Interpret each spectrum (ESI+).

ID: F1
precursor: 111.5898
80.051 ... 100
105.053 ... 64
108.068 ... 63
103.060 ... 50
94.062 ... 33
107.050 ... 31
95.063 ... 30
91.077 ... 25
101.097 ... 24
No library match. No confident formula. RT = 1.6 min

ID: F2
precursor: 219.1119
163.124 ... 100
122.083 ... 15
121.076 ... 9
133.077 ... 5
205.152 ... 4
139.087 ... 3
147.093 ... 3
Best ion formula, uncertain: C12H15N2O2+. A better scan would help confirm this. Confidence 0.70. RT = 1.6 min.
Assigned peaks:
  m/z 121.076 C7H9N2+
  m/z 133.077 C8H9N2+
  m/z 163.124 C10H15N2+

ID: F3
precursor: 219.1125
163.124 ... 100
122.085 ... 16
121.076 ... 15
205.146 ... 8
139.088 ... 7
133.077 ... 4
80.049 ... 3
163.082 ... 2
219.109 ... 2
Best ion formula, uncertain: C12H15N2O2+. A better scan would help confirm this. Confidence 0.73. RT = 1.6 min.
Assigned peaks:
  m/z 121.076 C7H9N2+
  m/z 133.077 C8H9N2+
  m/z 139.088 C7H11N2O+
  m/z 163.124 C10H15N2+

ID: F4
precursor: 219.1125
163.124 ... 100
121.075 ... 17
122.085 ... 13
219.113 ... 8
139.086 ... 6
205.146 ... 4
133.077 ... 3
Likely formula C12H14N2O2 ([M+H]+, ion C12H15N2O2+). A better scan would help confirm this. Confidence 0.70. RT = 1.7 min.
Assigned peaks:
  m/z 121.075 C7H9N2+
  m/z 139.086 C7H11N2O+
  m/z 163.124 C10H15N2+
  m/z 219.113 precursor

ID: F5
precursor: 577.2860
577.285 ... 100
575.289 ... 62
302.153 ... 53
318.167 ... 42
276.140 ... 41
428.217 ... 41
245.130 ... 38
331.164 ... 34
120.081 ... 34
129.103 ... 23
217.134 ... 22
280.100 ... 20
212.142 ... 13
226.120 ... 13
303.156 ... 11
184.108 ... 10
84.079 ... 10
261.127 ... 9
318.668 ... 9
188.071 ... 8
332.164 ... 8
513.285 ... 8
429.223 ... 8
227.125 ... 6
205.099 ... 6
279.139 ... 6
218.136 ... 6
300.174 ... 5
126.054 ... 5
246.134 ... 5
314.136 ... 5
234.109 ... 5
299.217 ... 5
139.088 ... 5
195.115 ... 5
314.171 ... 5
Best ion formula, uncertain: C27H39N6O8+. The selected precursor is its M+2 isotope peak. Confidence 0.62. RT = 1.7 min

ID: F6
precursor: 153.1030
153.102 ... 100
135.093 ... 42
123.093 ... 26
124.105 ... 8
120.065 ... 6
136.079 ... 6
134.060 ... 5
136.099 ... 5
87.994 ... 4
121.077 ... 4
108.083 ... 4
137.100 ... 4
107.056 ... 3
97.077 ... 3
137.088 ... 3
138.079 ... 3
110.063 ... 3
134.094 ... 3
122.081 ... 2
Likely formula C8H12N2O ([M+H]+, ion C8H13N2O+). Likely class: Diazines. A better scan would help confirm this. Confidence 0.93. RT = 1.7 min.
Possible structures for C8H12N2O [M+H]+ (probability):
  2-(3,6-dimethylpyrazin-2-yl)ethanol, Cc1cnc(C)c(CCO)n1: 0.18
  Cc1cnc(CCO)c(C)n1 (in silico): 0.05
  2-(5,6-dimethylpyrazin-2-yl)ethanol, Cc1ncc(CCO)nc1C: 0.03
  not listed: 0.74
Assigned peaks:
  m/z 97.077 C5H9N2+
  m/z 108.083 C7H10N+
  m/z 121.077 C7H9N2+
  m/z 123.093 C7H11N2+
  m/z 135.093 C8H11N2+
  m/z 153.102 precursor

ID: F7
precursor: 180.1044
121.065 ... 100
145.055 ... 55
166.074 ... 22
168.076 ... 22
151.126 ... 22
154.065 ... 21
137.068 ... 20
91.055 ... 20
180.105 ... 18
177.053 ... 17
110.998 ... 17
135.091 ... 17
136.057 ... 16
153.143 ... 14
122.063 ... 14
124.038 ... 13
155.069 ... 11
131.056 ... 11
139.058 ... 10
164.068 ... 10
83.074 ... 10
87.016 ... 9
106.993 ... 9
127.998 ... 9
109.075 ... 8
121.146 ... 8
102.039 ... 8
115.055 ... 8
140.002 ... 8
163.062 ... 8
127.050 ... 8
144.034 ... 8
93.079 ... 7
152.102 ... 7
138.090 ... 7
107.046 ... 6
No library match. No confident formula. Small ions: 91.055 C7H7+. RT = 1.7 min

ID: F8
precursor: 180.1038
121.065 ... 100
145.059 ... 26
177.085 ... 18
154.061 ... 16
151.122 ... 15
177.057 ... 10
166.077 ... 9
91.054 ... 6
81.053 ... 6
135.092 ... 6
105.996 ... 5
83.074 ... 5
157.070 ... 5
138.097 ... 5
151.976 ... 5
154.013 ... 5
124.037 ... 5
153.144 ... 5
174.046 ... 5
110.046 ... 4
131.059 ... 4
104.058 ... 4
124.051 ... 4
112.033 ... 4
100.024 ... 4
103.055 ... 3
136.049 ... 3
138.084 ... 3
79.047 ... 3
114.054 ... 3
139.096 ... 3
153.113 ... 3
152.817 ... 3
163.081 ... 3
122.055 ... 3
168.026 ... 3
Best ion formula, uncertain: C10H14NO2+. Confidence 0.58. RT = 1.7 min.
Assigned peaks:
  m/z 91.054 C7H7+
  m/z 121.065 C8H9O+

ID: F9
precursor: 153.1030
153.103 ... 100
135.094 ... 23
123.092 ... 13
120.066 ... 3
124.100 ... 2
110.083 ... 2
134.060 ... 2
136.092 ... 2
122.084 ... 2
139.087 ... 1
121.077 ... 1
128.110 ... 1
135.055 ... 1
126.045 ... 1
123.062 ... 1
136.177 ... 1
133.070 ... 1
Composition C8H13N2O+; not identified further. A better scan would help confirm this. RT = 1.7 min

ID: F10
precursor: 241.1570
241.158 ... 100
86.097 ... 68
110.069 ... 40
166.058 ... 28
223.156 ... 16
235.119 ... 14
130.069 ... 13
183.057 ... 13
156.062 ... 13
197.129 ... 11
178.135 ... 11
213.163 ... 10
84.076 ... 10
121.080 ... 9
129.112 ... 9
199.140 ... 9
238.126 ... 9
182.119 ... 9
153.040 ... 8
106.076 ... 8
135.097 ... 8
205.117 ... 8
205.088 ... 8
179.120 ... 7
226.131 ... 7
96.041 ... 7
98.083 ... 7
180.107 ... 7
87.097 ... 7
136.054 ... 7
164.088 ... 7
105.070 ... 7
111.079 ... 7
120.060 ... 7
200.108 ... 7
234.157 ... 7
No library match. No confident formula. Neutral losses: CO to 213.163. Small ions: 86.097 C5H12N+. RT = 1.7 min

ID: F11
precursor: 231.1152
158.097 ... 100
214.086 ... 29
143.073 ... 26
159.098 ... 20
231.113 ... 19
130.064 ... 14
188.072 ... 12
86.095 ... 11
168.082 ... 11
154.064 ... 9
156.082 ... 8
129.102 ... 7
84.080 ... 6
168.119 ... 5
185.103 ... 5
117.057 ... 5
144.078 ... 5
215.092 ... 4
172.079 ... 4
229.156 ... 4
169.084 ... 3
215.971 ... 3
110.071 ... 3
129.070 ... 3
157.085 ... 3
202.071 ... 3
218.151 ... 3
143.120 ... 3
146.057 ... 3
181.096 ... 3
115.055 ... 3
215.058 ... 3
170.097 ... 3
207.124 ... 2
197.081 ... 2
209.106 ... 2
Likely formula C13H14N2O2 ([M+H]+, ion C13H15N2O2+). Confidence 0.75. RT = 1.7 min.
Possible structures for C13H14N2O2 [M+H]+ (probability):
  Tetrahydroharman-3-carboxylic acid, CC1NC(C(=O)O)Cc2c1[nH]c1ccccc21: 0.21
  not listed: 0.79
Assigned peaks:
  m/z 84.080 C5H10N+
  m/z 130.064 C9H8N+
  m/z 154.064 C11H8N+
  m/z 156.082 C11H10N+
  m/z 158.097 C11H12N+
  m/z 168.082 C12H10N+
  m/z 188.072 C11H10NO2+
  m/z 214.086 C13H12NO2+
  m/z 231.113 precursor

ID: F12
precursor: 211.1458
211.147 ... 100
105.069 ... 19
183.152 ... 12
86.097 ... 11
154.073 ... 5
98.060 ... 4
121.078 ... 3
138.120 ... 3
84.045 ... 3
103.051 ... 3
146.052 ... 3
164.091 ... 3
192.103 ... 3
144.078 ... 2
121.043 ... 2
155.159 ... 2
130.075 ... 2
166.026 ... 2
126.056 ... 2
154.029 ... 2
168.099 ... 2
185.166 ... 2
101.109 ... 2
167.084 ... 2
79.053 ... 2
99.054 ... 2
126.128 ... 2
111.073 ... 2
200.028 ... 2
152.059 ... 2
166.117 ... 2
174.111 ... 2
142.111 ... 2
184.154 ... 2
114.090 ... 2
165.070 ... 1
[M+H]+ of C11H18N2O2; a weak lead is Cyclo(proline-leucine), CC(C)CC1NC(=O)C2CCCN2C1=O or something close to it. A better scan would help confirm this. Confidence 0.53. RT = 1.7 min.
Possible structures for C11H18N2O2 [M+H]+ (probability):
  Cyclo(proline-leucine), CC(C)CC1NC(=O)C2CCCN2C1=O: 0.53
  not listed: 0.47
Assigned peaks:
  m/z 79.053 C6H7+
  m/z 84.045 C4H6NO+
  m/z 86.097 C5H12N+
  m/z 98.060 C5H8NO+
  m/z 101.109 C5H13N2+
  m/z 103.051 C3H7N2O2+
  m/z 105.069 C8H9+
  m/z 114.090 C6H12NO+
  m/z 121.078 C7H9N2+
  m/z 126.056 C6H8NO2+
  m/z 126.128 C8H16N+
  m/z 211.147 precursor

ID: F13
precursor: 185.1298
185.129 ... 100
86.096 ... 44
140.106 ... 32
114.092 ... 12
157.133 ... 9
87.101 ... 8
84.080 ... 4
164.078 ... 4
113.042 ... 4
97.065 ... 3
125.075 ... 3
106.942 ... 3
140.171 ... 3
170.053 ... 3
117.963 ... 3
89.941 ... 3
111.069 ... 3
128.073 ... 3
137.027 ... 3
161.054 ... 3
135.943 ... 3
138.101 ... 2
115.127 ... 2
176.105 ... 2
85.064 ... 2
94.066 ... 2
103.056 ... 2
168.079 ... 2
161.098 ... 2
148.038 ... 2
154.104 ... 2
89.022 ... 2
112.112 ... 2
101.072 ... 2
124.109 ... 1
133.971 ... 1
Likely formula C9H16N2O2 ([M+H]+, ion C9H17N2O2+). Confidence 0.83. RT = 1.7 min.
Assigned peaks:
  m/z 84.080 C5H10N+
  m/z 85.064 C5H9O+
  m/z 86.096 C5H12N+
  m/z 94.066 C6H8N+
  m/z 97.065 C6H9O+
  m/z 103.056 C8H7+
  m/z 114.092 C6H12NO+
  m/z 140.106 C8H14NO+
  m/z 157.133 C8H17N2O+
  m/z 185.129 precursor

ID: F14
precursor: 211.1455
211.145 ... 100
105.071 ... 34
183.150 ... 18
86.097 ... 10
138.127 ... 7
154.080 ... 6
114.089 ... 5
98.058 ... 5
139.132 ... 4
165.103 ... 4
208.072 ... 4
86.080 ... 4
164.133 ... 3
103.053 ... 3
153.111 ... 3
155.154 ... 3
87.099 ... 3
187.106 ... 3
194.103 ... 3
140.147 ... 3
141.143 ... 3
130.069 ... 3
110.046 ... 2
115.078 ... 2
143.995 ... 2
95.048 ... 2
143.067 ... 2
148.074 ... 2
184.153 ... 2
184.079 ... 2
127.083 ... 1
Best ion formula, uncertain: C11H19N2O2+. Confidence 0.69. RT = 1.7 min.
Assigned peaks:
  m/z 86.097 C5H12N+
  m/z 95.048 C6H7O+
  m/z 103.053 C8H7+
  m/z 105.071 C8H9+
  m/z 138.127 C9H16N+
  m/z 155.154 C9H19N2+
  m/z 165.103 C9H13N2O+
  m/z 183.150 C10H19N2O+
  m/z 211.145 precursor

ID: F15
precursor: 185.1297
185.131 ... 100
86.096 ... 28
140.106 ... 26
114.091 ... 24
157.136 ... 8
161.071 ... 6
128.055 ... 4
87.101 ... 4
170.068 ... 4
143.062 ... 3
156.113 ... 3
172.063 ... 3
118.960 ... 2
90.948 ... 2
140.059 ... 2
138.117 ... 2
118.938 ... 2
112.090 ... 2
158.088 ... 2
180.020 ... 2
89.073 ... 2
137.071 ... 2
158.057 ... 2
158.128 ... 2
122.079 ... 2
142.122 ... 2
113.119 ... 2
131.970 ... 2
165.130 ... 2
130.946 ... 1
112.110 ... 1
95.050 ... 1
Likely formula C9H16N2O2 ([M+H]+, ion C9H17N2O2+). Likely class: Carboxylic acids and derivatives. Confidence 0.81. RT = 1.8 min.
Assigned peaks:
  m/z 86.096 C5H12N+
  m/z 95.050 C6H7O+
  m/z 114.091 C6H12NO+
  m/z 137.071 C7H9N2O+
  m/z 140.106 C8H14NO+
  m/z 142.122 C8H16NO+
  m/z 185.131 precursor

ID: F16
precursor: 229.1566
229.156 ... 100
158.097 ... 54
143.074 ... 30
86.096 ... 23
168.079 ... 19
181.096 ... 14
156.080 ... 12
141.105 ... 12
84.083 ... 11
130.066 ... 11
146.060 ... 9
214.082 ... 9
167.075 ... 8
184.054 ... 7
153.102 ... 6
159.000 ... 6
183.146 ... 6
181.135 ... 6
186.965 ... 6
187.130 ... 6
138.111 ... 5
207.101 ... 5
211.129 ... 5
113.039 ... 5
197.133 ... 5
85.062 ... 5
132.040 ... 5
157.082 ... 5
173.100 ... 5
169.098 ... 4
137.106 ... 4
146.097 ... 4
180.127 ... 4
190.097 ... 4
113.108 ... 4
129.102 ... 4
Likely formula C11H20N2O3 ([M+H]+, ion C11H21N2O3+). A better scan would help confirm this. Confidence 0.74. RT = 1.8 min.
Assigned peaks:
  m/z 84.083 C5H10N+
  m/z 86.096 C5H12N+
  m/z 113.039 C9H5+
  m/z 113.108 C6H13N2+
  m/z 129.102 C6H13N2O+
  m/z 130.066 C9H8N+
  m/z 137.106 C8H13N2+
  m/z 146.097 C10H12N+
  m/z 153.102 C8H13N2O+
  m/z 158.097 C11H12N+
  m/z 169.098 C8H13N2O2+
  m/z 181.096 C9H13N2O2+
  m/z 181.135 C10H17N2O+
  m/z 229.156 precursor

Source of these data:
Species: Staphylococcus simulans
Acquired on: maXis 4G
Study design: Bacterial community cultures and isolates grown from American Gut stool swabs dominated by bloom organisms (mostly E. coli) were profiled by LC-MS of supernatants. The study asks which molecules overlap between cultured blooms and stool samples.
Medium: tryptic soy broth
Material: culture supernatant
Extract: solid-phase extraction, methanol eluate
Study: AMG Bloom Attack
Accession: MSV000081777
